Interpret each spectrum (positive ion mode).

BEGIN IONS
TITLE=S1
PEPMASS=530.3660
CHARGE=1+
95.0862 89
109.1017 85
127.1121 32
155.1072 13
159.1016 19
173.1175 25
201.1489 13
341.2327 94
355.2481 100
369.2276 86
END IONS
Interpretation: Fragments with one fitting formula: 173.1175 C9H17O3+, 159.1016 C8H15O3+, 155.1072 C9H15O2+, 127.1121 C8H15O+, 109.1017 C8H13+, 95.0862 C7H11+. Retention time: 10.3 min.

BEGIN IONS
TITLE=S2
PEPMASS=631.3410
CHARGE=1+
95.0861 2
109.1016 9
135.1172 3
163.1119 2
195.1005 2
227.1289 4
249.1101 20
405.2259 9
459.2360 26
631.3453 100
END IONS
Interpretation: Fragments with one fitting formula: 163.1119 C11H15O+, 135.1172 C10H15+, 109.1016 C8H13+, 95.0861 C7H11+. Retention time: 9.9 min.

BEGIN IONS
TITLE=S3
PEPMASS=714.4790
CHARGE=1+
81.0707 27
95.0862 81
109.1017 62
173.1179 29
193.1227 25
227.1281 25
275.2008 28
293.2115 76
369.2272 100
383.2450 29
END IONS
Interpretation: Formula candidates: C38H68NO11+ (score 0.71, explains 87%). If C38H68NO11+: main product ions: 383.2450 C21H35O6+, 369.2272 C20H33O6+, 293.2115 C18H29O3+, 275.2008 C18H27O2+, 227.1281 C12H19O4+, 193.1227 C12H17O2+, 173.1179 C9H17O3+, 109.1017 C8H13+, 95.0862 C7H11+, 81.0707 C6H9+. Retention time: 9.9 min.

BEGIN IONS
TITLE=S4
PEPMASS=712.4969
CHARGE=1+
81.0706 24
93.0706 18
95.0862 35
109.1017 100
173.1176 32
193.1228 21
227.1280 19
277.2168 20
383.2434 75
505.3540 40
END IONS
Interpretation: Fragments with one fitting formula: 173.1176 C9H17O3+, 109.1017 C8H13+, 95.0862 C7H11+, 93.0706 C7H9+, 81.0706 C6H9+. Retention time: 10.4 min.

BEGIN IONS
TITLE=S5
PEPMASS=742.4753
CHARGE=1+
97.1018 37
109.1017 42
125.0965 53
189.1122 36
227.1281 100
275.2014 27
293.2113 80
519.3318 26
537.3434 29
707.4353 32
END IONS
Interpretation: Formula candidates: C39H68NO12+ (score 0.68, explains 83%). If C39H68NO12+: fragments: 537.3434 C30H49O8+, 519.3318 C30H47O7+, 293.2113 C18H29O3+, 275.2014 C18H27O2+, 227.1281 C12H19O4+, 189.1122 C9H17O4+, 125.0965 C8H13O+, 109.1017 C8H13+, 97.1018 C7H13+. Retention time: 10.1 min.

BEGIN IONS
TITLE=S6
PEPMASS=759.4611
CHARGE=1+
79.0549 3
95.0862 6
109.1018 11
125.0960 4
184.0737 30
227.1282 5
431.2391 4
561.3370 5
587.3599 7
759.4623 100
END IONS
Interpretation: Fragments with one fitting formula: 109.1018 C8H13+, 95.0862 C7H11+, 79.0549 C6H7+. Retention time: 10.1 min.

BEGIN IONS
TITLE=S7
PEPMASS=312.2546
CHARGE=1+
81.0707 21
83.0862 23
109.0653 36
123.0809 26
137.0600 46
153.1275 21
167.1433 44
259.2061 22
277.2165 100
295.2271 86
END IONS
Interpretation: Best ion formula, uncertain: C18H34NO3+. Retention time: 9.9 min.
Peak formulas, by exact mass: 81.0707 C6H9+; 83.0862 C6H11+; 109.0653 C7H9O+; 123.0809 C8H11O+; 137.0600 C8H9O2+; 153.1275 C10H17O+; 167.1433 C11H19O+; 259.2061 C18H27O+ (loss of 2 H2O + NH3); 277.2165 C18H29O2+ (loss of H2O + NH3); 295.2271 C18H31O3+ (loss of NH3)

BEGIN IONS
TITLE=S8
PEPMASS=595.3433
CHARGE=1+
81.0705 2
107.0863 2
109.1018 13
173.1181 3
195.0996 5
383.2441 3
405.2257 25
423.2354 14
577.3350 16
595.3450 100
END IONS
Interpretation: Best ion formula, uncertain: C30H52NaO10+. This ion alone may not settle the call. Retention time: 9.9 min.
Peak formulas, by exact mass: 81.0705 C6H9+; 107.0863 C8H11+; 109.1018 C8H13+; 173.1181 C9H17O3+; 195.0996 C9H16NaO3+; 383.2441 C21H35O6+; 405.2257 C21H34NaO6+; 423.2354 C21H36NaO7+; 577.3350 C30H50NaO9+ (loss of H2O); 595.3450 C30H52NaO10+ (precursor)

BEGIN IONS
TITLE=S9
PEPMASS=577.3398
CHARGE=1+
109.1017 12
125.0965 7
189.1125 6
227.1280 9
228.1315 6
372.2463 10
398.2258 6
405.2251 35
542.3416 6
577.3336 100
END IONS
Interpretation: Fragments with one fitting formula: 125.0965 C8H13O+, 109.1017 C8H13+. Retention time: 9.8 min.

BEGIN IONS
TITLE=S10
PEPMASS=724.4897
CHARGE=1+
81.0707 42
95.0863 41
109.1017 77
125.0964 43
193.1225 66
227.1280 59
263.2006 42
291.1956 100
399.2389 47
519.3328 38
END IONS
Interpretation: Best ion formula, uncertain: C38H72NNaO8P+. Retention time: 10.4 min.
Peak formulas, by exact mass: 81.0707 C6H9+; 95.0863 C7H11+; 109.1017 C8H13+; 125.0964 C8H13O+; 193.1225 C12H17O2+; 227.1280 C12H19O4+; 263.2006 C17H27O2+; 291.1956 C18H27O3+

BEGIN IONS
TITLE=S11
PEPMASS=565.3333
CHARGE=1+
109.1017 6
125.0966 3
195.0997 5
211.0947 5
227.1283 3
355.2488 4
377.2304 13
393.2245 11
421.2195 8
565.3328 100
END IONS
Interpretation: Fragments with one fitting formula: 125.0966 C8H13O+, 109.1017 C8H13+. Retention time: 10.1 min.

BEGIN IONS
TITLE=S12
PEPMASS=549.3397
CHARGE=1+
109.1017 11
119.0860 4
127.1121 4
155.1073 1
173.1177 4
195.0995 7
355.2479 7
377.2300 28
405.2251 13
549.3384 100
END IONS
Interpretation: Fragments with one fitting formula: 173.1177 C9H17O3+, 155.1073 C9H15O2+, 127.1121 C8H15O+, 119.0860 C9H11+, 109.1017 C8H13+. Retention time: 10.4 min.

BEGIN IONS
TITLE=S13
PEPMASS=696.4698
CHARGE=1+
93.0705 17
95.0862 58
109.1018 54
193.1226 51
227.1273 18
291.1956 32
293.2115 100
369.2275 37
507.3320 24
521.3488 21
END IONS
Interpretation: Formula candidates: C38H66NO10+ (score 0.70, explains 92%). If C38H66NO10+: fragments: 521.3488 C30H49O7+, 507.3320 C29H47O7+, 369.2275 C20H33O6+, 293.2115 C18H29O3+, 291.1956 C18H27O3+, 193.1226 C12H17O2+, 109.1018 C8H13+, 95.0862 C7H11+, 93.0705 C7H9+. Retention time: 10.4 min.

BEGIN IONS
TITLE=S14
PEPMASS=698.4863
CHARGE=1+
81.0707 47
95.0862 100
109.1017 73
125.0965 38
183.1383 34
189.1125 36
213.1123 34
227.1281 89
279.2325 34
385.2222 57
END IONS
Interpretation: Formula candidates: C38H68NO10+ (score 0.28, explains 91%). Fragments with one fitting formula: 125.0965 C8H13O+, 109.1017 C8H13+, 95.0862 C7H11+, 81.0707 C6H9+. Retention time: 10.5 min.

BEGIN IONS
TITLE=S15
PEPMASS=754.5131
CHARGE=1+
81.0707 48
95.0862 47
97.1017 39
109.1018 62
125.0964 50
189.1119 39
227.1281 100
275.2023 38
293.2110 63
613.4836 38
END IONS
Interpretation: Fragments with one fitting formula: 125.0964 C8H13O+, 109.1018 C8H13+, 97.1017 C7H13+, 95.0862 C7H11+, 81.0707 C6H9+. Retention time: 10.3 min.

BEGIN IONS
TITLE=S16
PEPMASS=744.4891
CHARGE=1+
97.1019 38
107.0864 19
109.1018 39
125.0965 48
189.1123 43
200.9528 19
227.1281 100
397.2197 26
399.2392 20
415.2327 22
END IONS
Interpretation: Best ion formula, uncertain: C39H70NO12+. Retention time: 9.9 min.
Peak formulas, by exact mass: 97.1019 C7H13+; 107.0864 C8H11+; 109.1018 C8H13+; 125.0965 C8H13O+; 189.1123 C9H17O4+; 200.9528 C2HO11+; 227.1281 C12H19O4+; 399.2392 C21H35O7+; 415.2327 C21H35O8+

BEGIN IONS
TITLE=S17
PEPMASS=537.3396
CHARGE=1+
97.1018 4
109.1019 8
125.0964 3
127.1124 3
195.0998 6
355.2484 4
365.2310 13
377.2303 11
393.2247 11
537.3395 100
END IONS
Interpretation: Fragments with one fitting formula: 127.1124 C8H15O+, 125.0964 C8H13O+, 109.1019 C8H13+, 97.1018 C7H13+. Retention time: 10.2 min.

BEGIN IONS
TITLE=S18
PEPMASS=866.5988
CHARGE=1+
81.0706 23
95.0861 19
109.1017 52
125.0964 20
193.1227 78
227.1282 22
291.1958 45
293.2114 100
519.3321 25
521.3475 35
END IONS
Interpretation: Best ion formula, uncertain: C48H84NO12+. Retention time: 10.5 min.
Peak formulas, by exact mass: 81.0706 C6H9+; 95.0861 C7H11+; 109.1017 C8H13+; 125.0964 C8H13O+; 193.1227 C12H17O2+; 227.1282 C12H19O4+; 291.1958 C18H27O3+; 293.2114 C18H29O3+; 519.3321 C30H47O7+; 521.3475 C30H49O7+

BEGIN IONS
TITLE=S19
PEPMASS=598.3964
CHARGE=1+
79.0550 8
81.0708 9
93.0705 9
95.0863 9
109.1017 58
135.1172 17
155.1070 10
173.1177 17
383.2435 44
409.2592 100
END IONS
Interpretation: Formula candidates: C32H56NO9+ (score 0.63, explains 93%). If C32H56NO9+: fragments: 409.2592 C23H37O6+, 383.2435 C21H35O6+, 173.1177 C9H17O3+, 155.1070 C9H15O2+, 135.1172 C10H15+, 109.1017 C8H13+, 95.0863 C7H11+, 93.0705 C7H9+, 81.0708 C6H9+, 79.0550 C6H7+. Retention time: 10.1 min.

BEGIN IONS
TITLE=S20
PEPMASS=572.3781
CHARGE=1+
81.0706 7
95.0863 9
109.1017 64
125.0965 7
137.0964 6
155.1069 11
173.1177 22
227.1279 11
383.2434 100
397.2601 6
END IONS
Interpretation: Best ion formula, uncertain: C30H54NO9+. Retention time: 9.8 min.
Peak formulas, by exact mass: 81.0706 C6H9+; 95.0863 C7H11+; 109.1017 C8H13+; 125.0965 C8H13O+; 137.0964 C9H13O+; 155.1069 C9H15O2+; 173.1177 C9H17O3+; 227.1279 C12H19O4+; 383.2434 C21H35O6+; 397.2601 C22H37O6+

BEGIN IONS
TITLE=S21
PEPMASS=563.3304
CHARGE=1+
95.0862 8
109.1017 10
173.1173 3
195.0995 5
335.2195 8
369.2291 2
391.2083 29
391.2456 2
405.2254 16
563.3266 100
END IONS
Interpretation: Formula candidates: C28H48N2NaO8+ (score 0.18, explains 94%). Fragments with one fitting formula: 109.1017 C8H13+, 95.0862 C7H11+. Retention time: 9.8 min.

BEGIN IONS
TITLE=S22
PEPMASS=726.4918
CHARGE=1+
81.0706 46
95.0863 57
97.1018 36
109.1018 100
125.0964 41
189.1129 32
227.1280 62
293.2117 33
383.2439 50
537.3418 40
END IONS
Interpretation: Formula candidates: C38H68N3O10+ (score 0.09, explains 100%). Fragments with one fitting formula: 125.0964 C8H13O+, 109.1018 C8H13+, 97.1018 C7H13+, 95.0863 C7H11+, 81.0706 C6H9+. Retention time: 10.5 min.

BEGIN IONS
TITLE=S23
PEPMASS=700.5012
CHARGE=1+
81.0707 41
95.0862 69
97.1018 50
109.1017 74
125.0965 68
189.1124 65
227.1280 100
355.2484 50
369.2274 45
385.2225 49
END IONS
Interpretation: Best ion formula, uncertain: C38H70NO10+. Retention time: 10.4 min.
Peak formulas, by exact mass: 81.0707 C6H9+; 95.0862 C7H11+; 97.1018 C7H13+; 109.1017 C8H13+; 125.0965 C8H13O+; 189.1124 C9H17O4+; 227.1280 C12H19O4+; 355.2484 C20H35O5+; 369.2274 C20H33O6+; 385.2225 C20H33O7+

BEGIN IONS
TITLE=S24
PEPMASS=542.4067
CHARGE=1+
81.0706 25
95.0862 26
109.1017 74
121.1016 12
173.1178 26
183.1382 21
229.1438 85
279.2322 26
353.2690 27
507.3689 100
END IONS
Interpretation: Best ion formula, uncertain: C30H56NO7+. Retention time: 10.4 min.
Peak formulas, by exact mass: 81.0706 C6H9+; 95.0862 C7H11+; 109.1017 C8H13+; 121.1016 C9H13+; 173.1178 C9H17O3+; 183.1382 C11H19O2+; 229.1438 C12H21O4+; 279.2322 C18H31O2+; 353.2690 C21H37O4+; 507.3689 C30H51O6+ (loss of H2O + NH3)

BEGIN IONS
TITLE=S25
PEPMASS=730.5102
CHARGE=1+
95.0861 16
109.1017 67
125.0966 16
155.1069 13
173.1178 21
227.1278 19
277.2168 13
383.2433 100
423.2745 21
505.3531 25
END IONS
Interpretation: Likely formula C39H68O11 ([M+NH4]+, ion C39H72NO11+). Retention time: 9.8 min.
Peak formulas, by exact mass: 95.0861 C7H11+; 109.1017 C8H13+; 125.0966 C8H13O+; 155.1069 C9H15O2+; 173.1178 C9H17O3+; 227.1278 C12H19O4+; 277.2168 C18H29O2+; 383.2433 C21H35O6+; 423.2745 C24H39O6+

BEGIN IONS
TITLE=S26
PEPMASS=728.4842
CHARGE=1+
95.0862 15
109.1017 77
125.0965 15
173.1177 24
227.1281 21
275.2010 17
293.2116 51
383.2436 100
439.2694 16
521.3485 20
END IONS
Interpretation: Formula candidates: C37H72NNaO9P+ (score 0.25, explains 100%). Fragments with one fitting formula: 173.1177 C9H17O3+, 125.0965 C8H13O+, 109.1017 C8H13+, 95.0862 C7H11+. Retention time: 10.0 min.

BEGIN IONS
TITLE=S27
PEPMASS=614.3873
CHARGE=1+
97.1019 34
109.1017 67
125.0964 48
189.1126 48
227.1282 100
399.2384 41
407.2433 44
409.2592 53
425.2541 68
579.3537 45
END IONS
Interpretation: Fragments with one fitting formula: 125.0964 C8H13O+, 109.1017 C8H13+, 97.1019 C7H13+. Retention time: 9.8 min.

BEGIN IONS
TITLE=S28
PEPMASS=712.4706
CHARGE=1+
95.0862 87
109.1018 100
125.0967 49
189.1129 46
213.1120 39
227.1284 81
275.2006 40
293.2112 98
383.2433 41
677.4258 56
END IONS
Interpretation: Fragments with one fitting formula: 125.0967 C8H13O+, 109.1018 C8H13+, 95.0862 C7H11+. Retention time: 10.2 min.

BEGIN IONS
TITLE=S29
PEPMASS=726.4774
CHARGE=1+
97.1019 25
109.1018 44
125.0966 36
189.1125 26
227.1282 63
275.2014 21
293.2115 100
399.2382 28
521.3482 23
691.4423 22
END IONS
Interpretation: Formula candidates: C37H69NNaO11+ (score 0.09, explains 97%). Mass differences fit H2O + NH3 to 691.4423. Fragments with one fitting formula: 125.0966 C8H13O+, 109.1018 C8H13+, 97.1019 C7H13+. Retention time: 10.2 min.

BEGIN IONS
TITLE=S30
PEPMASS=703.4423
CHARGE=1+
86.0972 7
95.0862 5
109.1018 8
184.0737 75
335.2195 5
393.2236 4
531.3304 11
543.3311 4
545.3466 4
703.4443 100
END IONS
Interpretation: Fragments with one fitting formula: 109.1018 C8H13+, 95.0862 C7H11+, 86.0972 C5H12N+. Retention time: 10.3 min.

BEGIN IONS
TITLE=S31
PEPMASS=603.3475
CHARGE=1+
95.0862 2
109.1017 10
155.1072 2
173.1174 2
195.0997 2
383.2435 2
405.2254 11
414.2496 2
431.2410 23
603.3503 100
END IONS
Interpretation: Fragments with one fitting formula: 155.1072 C9H15O2+, 109.1017 C8H13+, 95.0862 C7H11+. Retention time: 10.1 min.

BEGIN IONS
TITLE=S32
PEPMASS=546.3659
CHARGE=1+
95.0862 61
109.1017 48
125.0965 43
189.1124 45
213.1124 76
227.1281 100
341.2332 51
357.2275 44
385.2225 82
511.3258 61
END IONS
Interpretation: Formula candidates: C28H52NO9+ (score 0.15, explains 86%). Fragments with one fitting formula: 125.0965 C8H13O+, 109.1017 C8H13+, 95.0862 C7H11+. Retention time: 10.0 min.

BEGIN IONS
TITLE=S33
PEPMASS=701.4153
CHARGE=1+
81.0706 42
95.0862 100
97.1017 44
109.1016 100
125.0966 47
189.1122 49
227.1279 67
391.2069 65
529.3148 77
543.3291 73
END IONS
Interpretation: Fragments with one fitting formula: 125.0966 C8H13O+, 109.1016 C8H13+, 97.1017 C7H13+, 95.0862 C7H11+, 81.0706 C6H9+. Retention time: 10.4 min.

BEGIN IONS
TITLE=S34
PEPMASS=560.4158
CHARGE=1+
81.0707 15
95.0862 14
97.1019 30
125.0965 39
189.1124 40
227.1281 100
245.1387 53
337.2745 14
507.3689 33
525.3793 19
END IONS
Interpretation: Best ion formula, uncertain: C30H58NO8+. Retention time: 10.3 min.
Peak formulas, by exact mass: 81.0707 C6H9+; 95.0862 C7H11+; 97.1019 C7H13+; 125.0965 C8H13O+; 189.1124 C9H17O4+; 227.1281 C12H19O4+; 245.1387 C12H21O5+; 337.2745 C21H37O3+; 507.3689 C30H51O6+ (loss of 2 H2O + NH3); 525.3793 C30H53O7+ (loss of H2O + NH3)

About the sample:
Sample origin: Mus musculus
MS platform: Q Exactive
Study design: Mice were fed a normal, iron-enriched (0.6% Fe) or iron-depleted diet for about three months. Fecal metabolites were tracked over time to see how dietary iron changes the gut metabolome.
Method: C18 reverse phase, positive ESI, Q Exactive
Health: healthy
Material: feces
Extract: methanol-water (4:1)
Data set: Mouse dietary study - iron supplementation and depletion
